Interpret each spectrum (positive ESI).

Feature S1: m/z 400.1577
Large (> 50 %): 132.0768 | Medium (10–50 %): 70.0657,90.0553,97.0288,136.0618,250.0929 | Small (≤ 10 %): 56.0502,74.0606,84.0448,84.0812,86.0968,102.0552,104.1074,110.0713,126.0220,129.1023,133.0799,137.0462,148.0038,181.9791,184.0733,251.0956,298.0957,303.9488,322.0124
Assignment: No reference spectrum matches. No confident formula. Fragments with one fitting formula: 102.0552 C4H8NO2+, 97.0288 C5H5O2+, 90.0553 C3H8NO2+, 86.0968 C5H12N+, 84.0812 C5H10N+, 70.0657 C4H8N+, 56.0502 C3H6N+. Elutes at 0.9 min.

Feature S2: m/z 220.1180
Large (> 50 %): 90.0554 [C3H8NO2+ (loss of C6H10O3)],136.9311,154.9416,220.1175 [precursor] | Medium (10–50 %): 72.0450 [C3H6NO+ (loss of C6H12O4)],85.0289 [C4H5O2+ (loss of C5H13NO3)],98.0240 [C4H4NO2+ (loss of C5H14O3)],104.1073 [C5H14NO+ (loss of C4H4O4)],116.0343 [C4H6NO3+ from *C(=O)NCCC(=O)O],124.0758 [C7H10NO+ (loss of C2H8O4)],172.9522,184.0967 [C9H14NO3+ (loss of 2 H2O)],186.0900,195.9365,197.9518,202.1074 [C9H16NO4+ (loss of H2O)] | Small (≤ 10 %): 57.0707 [C4H9+ (loss of C5H9NO5)],67.0549 [C5H7+ (loss of C4H11NO5)],70.0294 [C3H4NO+ (loss of C6H14O4)],85.0652 [C5H9O+ (loss of C4H9NO4)],103.0757 [C5H11O2+ from *C(O)C(C)(C)CO],108.0684,118.9208,175.0871,177.9574,185.0824 [C9H13O4+ (loss of H2O + NH3)],195.9690,196.9326
Assignment: Likely pantothenic acid, CC(C)(CO)C(O)C(=O)NCCC(=O)O (C9H17NO5, [M+H]+). Likely class: Organooxygen compounds. (p = 0.86). Elutes at 0.9 min.
Candidates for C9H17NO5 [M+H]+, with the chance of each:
- pantothenic acid, CC(C)(CO)C(O)C(=O)NCCC(=O)O 86%
- something else 14%

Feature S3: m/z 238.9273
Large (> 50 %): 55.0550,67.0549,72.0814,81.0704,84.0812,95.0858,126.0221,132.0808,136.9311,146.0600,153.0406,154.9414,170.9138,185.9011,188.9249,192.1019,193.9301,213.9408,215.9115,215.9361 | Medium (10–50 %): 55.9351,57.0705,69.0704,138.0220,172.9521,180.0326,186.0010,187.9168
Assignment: Likely inorganic or metal-containing ion. A better scan would help confirm this. (p = 0.78). Elutes at 0.9 min.

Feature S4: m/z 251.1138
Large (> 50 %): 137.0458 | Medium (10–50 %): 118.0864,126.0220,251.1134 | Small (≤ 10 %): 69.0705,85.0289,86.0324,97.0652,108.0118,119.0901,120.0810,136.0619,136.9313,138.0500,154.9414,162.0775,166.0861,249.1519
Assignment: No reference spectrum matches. Candidate ion formulas, none certain: C11H15N4O3+ (score 0.73, explains 67%). Assuming C11H15N4O3+: fragment formulas: 137.0458 C5H5N4O+, 120.0810 C8H10N+, 118.0864 C5H12NO2+, 97.0652 C6H9O+, 85.0289 C4H5O2+, 69.0705 C5H9+. Elutes at 0.9 min.

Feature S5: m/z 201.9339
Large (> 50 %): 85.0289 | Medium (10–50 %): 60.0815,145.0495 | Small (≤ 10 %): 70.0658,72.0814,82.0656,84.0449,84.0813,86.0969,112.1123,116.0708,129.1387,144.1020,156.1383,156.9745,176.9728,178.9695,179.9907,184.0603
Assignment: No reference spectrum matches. No confident formula. Elutes at 0.9 min.

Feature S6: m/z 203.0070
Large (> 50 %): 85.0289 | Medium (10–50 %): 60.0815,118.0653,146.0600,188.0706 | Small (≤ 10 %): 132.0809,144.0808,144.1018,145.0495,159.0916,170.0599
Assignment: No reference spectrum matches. No confident formula. Elutes at 0.9 min.

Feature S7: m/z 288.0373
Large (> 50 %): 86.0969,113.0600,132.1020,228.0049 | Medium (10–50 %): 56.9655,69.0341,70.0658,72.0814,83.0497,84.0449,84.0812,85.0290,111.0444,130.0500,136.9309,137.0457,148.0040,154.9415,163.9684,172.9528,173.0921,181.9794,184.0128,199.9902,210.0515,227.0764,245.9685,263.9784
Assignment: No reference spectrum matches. Candidate ion formulas, none certain: C7H14NO9S+ (score 0.13, explains 58%). Fragments with one fitting formula: 130.0500 C5H8NO3+, 113.0600 C6H9O2+, 111.0444 C6H7O2+, 86.0969 C5H12N+, 85.0290 C4H5O2+, 84.0812 C5H10N+, 84.0449 C4H6NO+, 83.0497 C5H7O+, 72.0814 C4H10N+, 70.0658 C4H8N+, 69.0341 C4H5O+. Elutes at 0.9 min.

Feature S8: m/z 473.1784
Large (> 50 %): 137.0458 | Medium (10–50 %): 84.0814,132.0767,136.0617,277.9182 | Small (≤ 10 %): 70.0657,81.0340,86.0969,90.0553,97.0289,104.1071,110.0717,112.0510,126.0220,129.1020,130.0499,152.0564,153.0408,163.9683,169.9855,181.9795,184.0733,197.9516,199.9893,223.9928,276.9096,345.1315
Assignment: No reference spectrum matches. No confident formula. Fragments with one fitting formula: 104.1071 C5H14NO+, 86.0969 C5H12N+, 84.0814 C5H10N+, 81.0340 C5H5O+, 70.0657 C4H8N+. Elutes at 0.9 min.

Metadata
Species: Mus musculus
Acquired on: Q Exactive
Method: C8 column, positive mode, Q Exactive
Latitude and longitude as deposited: 35.19 N, 97.44 W
Material: heart slices
Extract: methanol-water (1:1)
Title: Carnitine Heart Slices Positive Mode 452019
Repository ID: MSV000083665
